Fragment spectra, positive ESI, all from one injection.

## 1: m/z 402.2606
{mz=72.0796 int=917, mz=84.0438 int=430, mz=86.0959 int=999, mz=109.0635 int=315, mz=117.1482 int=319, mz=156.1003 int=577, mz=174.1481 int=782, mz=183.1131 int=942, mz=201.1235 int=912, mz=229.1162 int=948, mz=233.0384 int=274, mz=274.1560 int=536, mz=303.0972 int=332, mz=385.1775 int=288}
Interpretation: Ion C19H36N3O6+, likely [M+H]+ of C19H35N3O6; structure open. Likely class: Polypeptides. A better scan would help confirm this. (p = 0.87). Eluted at 237 s.
Peak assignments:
  72.0796 C4H10N+
  84.0438 C4H6NO+
  86.0959 C5H12N+
  109.0635 C7H9O+
  156.1003 C8H14NO2+
  174.1481 C9H20NO2+
  183.1131 C9H15N2O2+
  201.1235 C9H17N2O3+
  229.1162 C10H17N2O4+

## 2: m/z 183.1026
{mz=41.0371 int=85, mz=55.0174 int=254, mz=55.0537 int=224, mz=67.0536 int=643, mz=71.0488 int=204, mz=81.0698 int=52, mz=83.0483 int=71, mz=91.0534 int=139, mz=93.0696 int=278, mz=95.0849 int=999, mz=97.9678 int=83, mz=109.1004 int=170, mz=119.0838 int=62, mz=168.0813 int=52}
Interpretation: Ion C10H15O3+, likely [M+H]+ of C10H14O3; structure open. (p = 0.86). Eluted at 239 s.
Peak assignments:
  41.0371 C3H5+
  55.0174 C3H3O+
  55.0537 C4H7+
  67.0536 C5H7+
  71.0488 C4H7O+
  81.0698 C6H9+
  83.0483 C5H7O+
  91.0534 C7H7+ (C3H8O3 lost)
  93.0696 C7H9+ (C3H6O3 lost)
  95.0849 C7H11+ (C3H4O3 lost)
  109.1004 C8H13+ (C2H2O3 lost)
  119.0838 C9H11+ (CH2O2 + H2O lost)

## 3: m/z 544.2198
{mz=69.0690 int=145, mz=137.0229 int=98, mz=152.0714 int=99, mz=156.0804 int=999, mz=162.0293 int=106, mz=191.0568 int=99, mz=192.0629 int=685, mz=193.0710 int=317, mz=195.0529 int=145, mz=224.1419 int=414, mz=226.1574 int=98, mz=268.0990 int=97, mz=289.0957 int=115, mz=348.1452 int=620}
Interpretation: Fragments with one fitting formula: 156.0804 C11H10N+, 69.0690 C5H9+. No confident formula. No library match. Eluted at 242 s.

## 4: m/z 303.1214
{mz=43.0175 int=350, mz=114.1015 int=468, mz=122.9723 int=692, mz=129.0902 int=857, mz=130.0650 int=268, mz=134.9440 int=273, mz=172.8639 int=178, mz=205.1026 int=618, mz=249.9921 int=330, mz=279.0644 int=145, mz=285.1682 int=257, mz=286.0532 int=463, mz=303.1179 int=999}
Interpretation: Best ion formula, uncertain: C15H20NaO5+. A better scan would help confirm this. Much of the strong signal is not assigned to this ion. Eluted at 244 s.

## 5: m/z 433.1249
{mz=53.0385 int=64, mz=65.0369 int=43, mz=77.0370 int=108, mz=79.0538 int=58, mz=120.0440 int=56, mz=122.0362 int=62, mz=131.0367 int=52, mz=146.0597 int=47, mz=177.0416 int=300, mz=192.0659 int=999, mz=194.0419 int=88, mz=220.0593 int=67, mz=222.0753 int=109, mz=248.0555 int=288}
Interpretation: [M+H]+ of C20H20N2O9; a weak lead is Trichodermamide A, COc1ccc2cc(NC(=O)C3=NOC4C(O)C=CC(O)C4(O)C3)c(=O)oc2c1OC or something close to it. (p = 0.59). Eluted at 245 s.
Peak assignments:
  53.0385 C4H5+
  65.0369 C5H5+
  77.0370 C6H5+
  79.0538 C6H7+
  120.0440 C7H6NO+
  146.0597 C9H8NO+
  192.0659 C10H10NO3+
  220.0593 C11H10NO4+
  222.0753 C11H12NO4+
  248.0555 C12H10NO5+
Chance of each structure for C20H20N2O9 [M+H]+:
  Trichodermamide A, COc1ccc2cc(NC(=O)C3=NOC4C(O)C=CC(O)C4(O)C3)c(=O)oc2c1OC 0.16
  COc1ccc2cc(OC(=O)C3=NOC4C(O)C=CC(O)C4(O)C3)c(=O)[nH]c2c1OC 0.13
  none of these 0.71

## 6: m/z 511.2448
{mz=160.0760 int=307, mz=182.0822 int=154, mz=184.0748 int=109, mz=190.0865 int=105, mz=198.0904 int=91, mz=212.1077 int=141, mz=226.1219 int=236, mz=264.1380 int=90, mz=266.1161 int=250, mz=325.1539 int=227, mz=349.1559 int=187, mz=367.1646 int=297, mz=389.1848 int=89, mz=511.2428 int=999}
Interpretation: No confident formula. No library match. Eluted at 246 s.

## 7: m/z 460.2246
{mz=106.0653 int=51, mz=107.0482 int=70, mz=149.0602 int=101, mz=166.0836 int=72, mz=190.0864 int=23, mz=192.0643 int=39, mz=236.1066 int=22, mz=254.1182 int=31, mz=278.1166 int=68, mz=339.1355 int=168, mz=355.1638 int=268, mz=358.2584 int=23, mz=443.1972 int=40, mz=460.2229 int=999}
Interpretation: Ion C27H30N3O4+, likely [M+H]+ of C27H29N3O4; structure open. (p = 0.84). Eluted at 249 s.
Peak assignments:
  106.0653 C7H8N+
  107.0482 C7H7O+
  149.0602 C9H9O2+
  190.0864 C11H12NO2+
  192.0643 C10H10NO3+
  236.1066 C16H14NO+
  254.1182 C16H16NO2+
  278.1166 C18H16NO2+
  355.1638 C20H23N2O4+
  443.1972 C27H27N2O4+ (NH3 lost)
  460.2229 C27H30N3O4+ precursor
Chance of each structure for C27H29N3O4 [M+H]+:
  NC(CC(=O)NC(CC(=O)NC(CC(=O)O)c1ccccc1)c1ccccc1)c1ccccc1 (in silico) 0.17
  none of these 0.83

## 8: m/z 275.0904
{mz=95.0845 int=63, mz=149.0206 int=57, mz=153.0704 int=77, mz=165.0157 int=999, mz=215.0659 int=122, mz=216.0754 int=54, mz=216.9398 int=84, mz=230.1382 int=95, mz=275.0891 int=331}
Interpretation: Best ion formula, uncertain: C13H16NaO5+. (p = 0.54). Eluted at 251 s.
Peak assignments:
  95.0845 C7H11+
  149.0206 C6H6NaO3+
  153.0704 C12H9+
  165.0157 C6H6NaO4+
  215.0659 C11H12NaO3+ (C2H4O2 lost)
  275.0891 C13H16NaO5+ precursor

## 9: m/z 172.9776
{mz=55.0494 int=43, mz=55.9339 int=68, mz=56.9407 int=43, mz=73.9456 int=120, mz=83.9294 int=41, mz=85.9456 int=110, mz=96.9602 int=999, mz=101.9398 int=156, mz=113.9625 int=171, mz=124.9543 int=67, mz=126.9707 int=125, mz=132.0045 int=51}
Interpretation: Likely inorganic or metal-containing ion. (p = 0.80). Eluted at 252 s.

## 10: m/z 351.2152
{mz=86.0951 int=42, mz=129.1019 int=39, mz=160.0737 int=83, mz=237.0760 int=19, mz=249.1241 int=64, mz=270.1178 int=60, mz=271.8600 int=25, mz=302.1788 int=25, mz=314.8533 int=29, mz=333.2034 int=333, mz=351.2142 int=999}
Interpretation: Neutral losses: H2O to 333.2034. Fragments with one fitting formula: 86.0951 C5H12N+. Formula candidates: C15H31N2O7+ (71% of fragment height). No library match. Eluted at 253 s.

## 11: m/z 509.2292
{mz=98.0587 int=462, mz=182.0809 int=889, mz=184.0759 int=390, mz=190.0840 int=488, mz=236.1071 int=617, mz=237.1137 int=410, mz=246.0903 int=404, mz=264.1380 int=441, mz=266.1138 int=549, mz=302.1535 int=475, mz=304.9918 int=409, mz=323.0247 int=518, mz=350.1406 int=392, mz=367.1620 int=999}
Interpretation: No confident formula. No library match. Eluted at 256 s.

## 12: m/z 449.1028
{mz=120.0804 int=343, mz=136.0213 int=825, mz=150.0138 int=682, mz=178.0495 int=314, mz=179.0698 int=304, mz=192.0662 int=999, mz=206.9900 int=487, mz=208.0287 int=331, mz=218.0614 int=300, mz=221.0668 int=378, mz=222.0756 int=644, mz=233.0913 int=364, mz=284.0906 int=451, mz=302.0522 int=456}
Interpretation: Best ion formula, uncertain: C20H21N2O8S+. (p = 0.56). Eluted at 260 s.
Peak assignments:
  120.0804 C8H10N+
  136.0213 C7H6NS+
  178.0495 C9H8NO3+
  179.0698 C10H11O3+
  192.0662 C10H10NO3+
  218.0614 C12H12NOS+
  222.0756 C11H12NO4+
  233.0913 C12H13N2O3+
  284.0906 C16H14NO4+
Chance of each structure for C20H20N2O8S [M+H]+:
  Aspergillazine A, COc1ccc2cc(NC(=O)C34CC5(O)C(C=CC(O)C5ON3)S4)c(=O)oc2c1OC 0.39
  none of these 0.61

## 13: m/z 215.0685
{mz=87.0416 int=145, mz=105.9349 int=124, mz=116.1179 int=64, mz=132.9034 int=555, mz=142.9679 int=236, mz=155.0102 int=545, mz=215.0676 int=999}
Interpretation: Best ion formula, uncertain: C6H16O6P+. A better scan would help confirm this. Eluted at 261 s.

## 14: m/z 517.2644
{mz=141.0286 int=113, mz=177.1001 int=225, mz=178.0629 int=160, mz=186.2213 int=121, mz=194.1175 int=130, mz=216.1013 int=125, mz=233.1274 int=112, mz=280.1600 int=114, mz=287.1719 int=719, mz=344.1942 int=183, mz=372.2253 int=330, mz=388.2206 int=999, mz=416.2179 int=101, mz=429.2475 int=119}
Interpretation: Best ion formula, uncertain: C24H38N4NaO7+. (p = 0.50). Eluted at 265 s.
Peak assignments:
  141.0286 C5H5N2O3+
  186.2213 C12H28N+
  194.1175 C11H16NO2+
  216.1013 C13H14NO2+
  280.1600 C12H23N3NaO3+

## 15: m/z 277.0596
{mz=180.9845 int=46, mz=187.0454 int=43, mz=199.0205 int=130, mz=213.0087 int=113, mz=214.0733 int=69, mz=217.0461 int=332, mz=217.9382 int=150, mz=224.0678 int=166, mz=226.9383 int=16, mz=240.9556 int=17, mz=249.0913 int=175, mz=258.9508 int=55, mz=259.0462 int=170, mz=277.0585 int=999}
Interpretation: The ion is C14H10N2NaO3+. Another ion of the same compound would help confirm this. Eluted at 268 s.

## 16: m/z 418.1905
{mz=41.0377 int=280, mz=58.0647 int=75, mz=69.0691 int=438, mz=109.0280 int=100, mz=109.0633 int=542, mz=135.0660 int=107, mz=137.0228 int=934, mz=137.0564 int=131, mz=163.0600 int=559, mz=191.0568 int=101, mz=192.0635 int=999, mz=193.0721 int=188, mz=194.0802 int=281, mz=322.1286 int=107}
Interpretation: [M+H]+ of C23H23N5O3, probably C=CC(C)(C)C12CC3C(=O)NC(=Cc4c[nH]cn4)C(=O)N3C1N(C=O)c1ccccc12. Likely class: Indoles and derivatives. (p = 0.73). Eluted at 274 s.
Peak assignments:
  41.0377 C3H5+
  58.0647 C3H8N+
  69.0691 C5H9+ from *C(C)(C)C=C
  109.0280 C6H5O2+
  109.0633 C7H9O+
  135.0660 C6H7N4+
  137.0228 C7H5O3+
  163.0600 C7H7N4O+
  193.0721 C8H9N4O2+
  194.0802 C10H12NO3+
  322.1286 C17H16N5O2+ (C6H8O lost)
Chance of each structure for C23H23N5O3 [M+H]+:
  C=CC(C)(C)C12CC3C(=O)NC(=Cc4c[nH]cn4)C(=O)N3C1N(C=O)c1ccccc12 0.73
  none of these 0.27

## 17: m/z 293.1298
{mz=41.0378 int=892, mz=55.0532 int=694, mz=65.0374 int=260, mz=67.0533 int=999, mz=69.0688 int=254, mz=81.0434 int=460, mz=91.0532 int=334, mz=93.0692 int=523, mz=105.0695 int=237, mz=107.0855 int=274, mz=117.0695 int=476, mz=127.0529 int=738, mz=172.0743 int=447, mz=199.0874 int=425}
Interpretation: Best ion formula, uncertain: C18H17N2O2+. (p = 0.51). Eluted at 275 s.
Peak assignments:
  41.0378 C3H5+
  55.0532 C4H7+
  65.0374 C5H5+
  67.0533 C5H7+
  69.0688 C5H9+
  81.0434 C4H5N2+
  91.0532 C7H7+
  93.0692 C7H9+
  105.0695 C8H9+
  107.0855 C8H11+
  117.0695 C9H9+
  127.0529 C10H7+
  172.0743 C11H10NO+
  199.0874 C12H11N2O+ (C6H6O lost)
Chance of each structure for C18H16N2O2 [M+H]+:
  4-({5-[(4-hydroxyphenyl)methyl]pyrazin-2-yl}methyl)phenol, Oc1ccc(Cc2cnc(Cc3ccc(O)cc3)cn2)cc1 0.40
  none of these 0.60

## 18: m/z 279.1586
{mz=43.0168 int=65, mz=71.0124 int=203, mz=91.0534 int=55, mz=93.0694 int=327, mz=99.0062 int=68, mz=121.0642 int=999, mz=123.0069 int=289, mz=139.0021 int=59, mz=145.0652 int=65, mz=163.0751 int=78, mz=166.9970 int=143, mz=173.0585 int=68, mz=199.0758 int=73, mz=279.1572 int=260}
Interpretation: Best ion formula, uncertain: C16H23O4+. A better scan would help confirm this. (p = 0.55). Eluted at 277 s.
Peak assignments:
  43.0168 C2H3O+
  71.0124 C3H3O2+
  91.0534 C7H7+
  93.0694 C7H9+
  99.0062 C4H3O3+
  121.0642 C8H9O+
  145.0652 C10H9O+
  163.0751 C10H11O2+
  199.0758 C13H11O2+ (C3H12O2 lost)
  279.1572 C16H23O4+ precursor
Chance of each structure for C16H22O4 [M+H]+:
  Octyl hydrogen phthalate, CCCCCCCCOC(=O)c1ccccc1C(=O)O 0.10
  none of these 0.90

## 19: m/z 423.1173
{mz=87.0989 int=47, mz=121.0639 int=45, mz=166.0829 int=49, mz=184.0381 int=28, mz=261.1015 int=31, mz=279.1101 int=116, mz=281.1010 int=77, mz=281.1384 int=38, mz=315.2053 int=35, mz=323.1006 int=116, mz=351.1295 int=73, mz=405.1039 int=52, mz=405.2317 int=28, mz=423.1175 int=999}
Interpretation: Neutral losses: H2O to 405.1039. Formula candidates: C17H19N4O9+ (69% of fragment height); C20H20N2NaO7+ (65% of fragment height). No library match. Eluted at 277 s.

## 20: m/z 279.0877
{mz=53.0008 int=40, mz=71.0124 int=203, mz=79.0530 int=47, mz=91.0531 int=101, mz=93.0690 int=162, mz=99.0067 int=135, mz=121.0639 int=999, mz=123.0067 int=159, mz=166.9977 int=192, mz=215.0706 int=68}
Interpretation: Ion C14H15O6+, likely [M+H]+ of C14H14O6; structure open. (p = 0.82). Eluted at 278 s.
Peak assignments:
  53.0008 C3HO+
  71.0124 C3H3O2+
  79.0530 C6H7+
  91.0531 C7H7+
  93.0690 C7H9+
  99.0067 C4H3O3+
  121.0639 C8H9O+
  215.0706 C13H11O3+ (CH2O2 + H2O lost)

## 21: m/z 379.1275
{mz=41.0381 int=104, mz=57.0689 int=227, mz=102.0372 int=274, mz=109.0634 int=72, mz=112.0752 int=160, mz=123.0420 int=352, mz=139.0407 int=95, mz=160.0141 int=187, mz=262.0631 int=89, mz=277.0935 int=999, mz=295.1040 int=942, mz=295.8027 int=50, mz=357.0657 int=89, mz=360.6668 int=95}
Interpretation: Ion C19H20N2NaO5+, likely [M+Na]+ of C19H20N2O5; structure open. Another ion of the same compound would help confirm this. (p = 0.70). Eluted at 284 s.
Peak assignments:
  41.0381 C3H5+
  57.0689 C4H9+
  112.0752 C6H10NO+
  123.0420 C5H8NaO2+

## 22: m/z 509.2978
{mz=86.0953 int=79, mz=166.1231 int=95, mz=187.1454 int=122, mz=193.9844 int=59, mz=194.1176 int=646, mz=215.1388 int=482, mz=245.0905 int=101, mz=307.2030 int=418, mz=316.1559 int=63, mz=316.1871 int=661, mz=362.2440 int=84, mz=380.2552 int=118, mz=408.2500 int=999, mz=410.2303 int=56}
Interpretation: Best ion formula, uncertain: C25H41N4O7+. A better scan would help confirm this. (p = 0.75). Eluted at 286 s.
Peak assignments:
  86.0953 C5H12N+
  166.1231 C10H16NO+
  194.1176 C11H16NO2+
  215.1388 C10H19N2O3+
  245.0905 C13H13N2O3+
  316.1559 C18H22NO4+
  362.2440 C20H32N3O3+
  408.2500 C21H34N3O5+

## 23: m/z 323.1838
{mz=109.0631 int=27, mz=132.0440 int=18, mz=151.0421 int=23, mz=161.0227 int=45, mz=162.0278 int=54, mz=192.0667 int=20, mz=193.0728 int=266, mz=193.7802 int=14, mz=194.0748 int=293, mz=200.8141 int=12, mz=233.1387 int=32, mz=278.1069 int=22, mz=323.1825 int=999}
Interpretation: The ion is C16H28NaO5+. Another ion of the same compound would help confirm this. Eluted at 287 s.

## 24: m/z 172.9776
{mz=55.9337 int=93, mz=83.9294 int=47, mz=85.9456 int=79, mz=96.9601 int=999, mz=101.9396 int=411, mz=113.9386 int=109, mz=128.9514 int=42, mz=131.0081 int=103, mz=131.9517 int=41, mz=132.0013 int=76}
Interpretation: Likely inorganic or metal-containing ion. (p = 0.80). Eluted at 295 s.

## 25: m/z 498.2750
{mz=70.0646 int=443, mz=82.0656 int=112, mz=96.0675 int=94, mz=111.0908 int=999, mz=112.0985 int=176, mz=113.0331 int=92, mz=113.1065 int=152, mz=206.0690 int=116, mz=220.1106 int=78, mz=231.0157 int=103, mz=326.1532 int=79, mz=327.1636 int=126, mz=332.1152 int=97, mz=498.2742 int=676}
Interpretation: Fragments with one fitting formula: 113.1065 C6H13N2+, 113.0331 C4H5N2O2+, 82.0656 C5H8N+, 70.0646 C4H8N+. No confident formula. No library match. Eluted at 296 s.

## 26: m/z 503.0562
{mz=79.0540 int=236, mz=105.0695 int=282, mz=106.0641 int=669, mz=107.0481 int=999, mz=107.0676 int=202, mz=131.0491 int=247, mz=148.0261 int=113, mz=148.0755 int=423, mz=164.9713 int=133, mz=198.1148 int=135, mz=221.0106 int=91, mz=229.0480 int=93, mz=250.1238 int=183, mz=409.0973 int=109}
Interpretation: Ion C20H20N2NaO8S2+, likely [M+Na]+ of C20H20N2O8S2; structure open. Likely class: Phenols. Another ion of the same compound would help confirm this. (p = 0.89). Eluted at 297 s.
Peak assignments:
  79.0540 C6H7+
  105.0695 C8H9+
  106.0641 C7H8N+
  107.0481 C7H7O+
  131.0491 C9H7O+
  148.0755 C9H10NO+
  164.9713 C4H2N2NaO2S+
  221.0106 C7H9O6S+
  409.0973 C19H18N2NaO7+ (CH2OS2 lost)

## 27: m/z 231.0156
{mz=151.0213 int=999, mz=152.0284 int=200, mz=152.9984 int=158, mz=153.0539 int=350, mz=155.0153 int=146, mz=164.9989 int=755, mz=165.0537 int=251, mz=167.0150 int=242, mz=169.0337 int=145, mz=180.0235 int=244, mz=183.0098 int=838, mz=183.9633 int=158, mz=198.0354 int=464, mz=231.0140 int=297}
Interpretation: Neutral losses: CH4S to 183.0098. Formula candidates: C9H11O3S2+ (89% of fragment height). If right, neutral C9H10O3S2, [M+H]+. If C9H11O3S2+: assigned ions: 183.0098 C8H7O3S+, 167.0150 C8H7O2S+, 165.0537 C9H9O3+, 164.9989 C8H5O2S+, 155.0153 C7H7O2S+, 153.0539 C8H9O3+, 152.9984 C7H5O2S+, 151.0213 C8H7OS+. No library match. Eluted at 298 s.

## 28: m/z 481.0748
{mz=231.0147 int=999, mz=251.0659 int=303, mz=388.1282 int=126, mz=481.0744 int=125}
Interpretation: Ion C20H21N2O8S2+, likely [M+H]+ of C20H20N2O8S2; structure open. (p = 0.72). Eluted at 301 s.
Chance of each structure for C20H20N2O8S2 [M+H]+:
  Gliovirin, COc1ccc(C2SSC34CC56OC5C=CC(O)C6ON3C(=O)C2NC4=O)c(O)c1OC 0.43
  none of these 0.57

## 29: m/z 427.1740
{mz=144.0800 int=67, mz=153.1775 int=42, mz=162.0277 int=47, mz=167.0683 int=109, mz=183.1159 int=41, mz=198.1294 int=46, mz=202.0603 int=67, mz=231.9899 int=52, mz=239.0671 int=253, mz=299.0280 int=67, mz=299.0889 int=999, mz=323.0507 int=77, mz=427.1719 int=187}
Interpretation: [M+Na]+ of C22H28O7; a weak lead is Asteltoxin C, COc1cc(=O)oc(C=CC=CC=CC2OC3OC(C)C(C)(O)C3(C)C2O)c1C or something close to it. (p = 0.55). Eluted at 301 s.
Peak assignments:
  183.1159 C14H15+
  427.1719 C22H28NaO7+ precursor
Chance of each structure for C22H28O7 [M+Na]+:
  Asteltoxin C, COc1cc(=O)oc(C=CC=CC=CC2OC3OC(C)C(C)(O)C3(C)C2O)c1C 0.32
  none of these 0.68

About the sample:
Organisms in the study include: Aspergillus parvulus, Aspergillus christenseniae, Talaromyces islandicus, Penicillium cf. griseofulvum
MS platform: 6545 Q-TOF LC/MS
Data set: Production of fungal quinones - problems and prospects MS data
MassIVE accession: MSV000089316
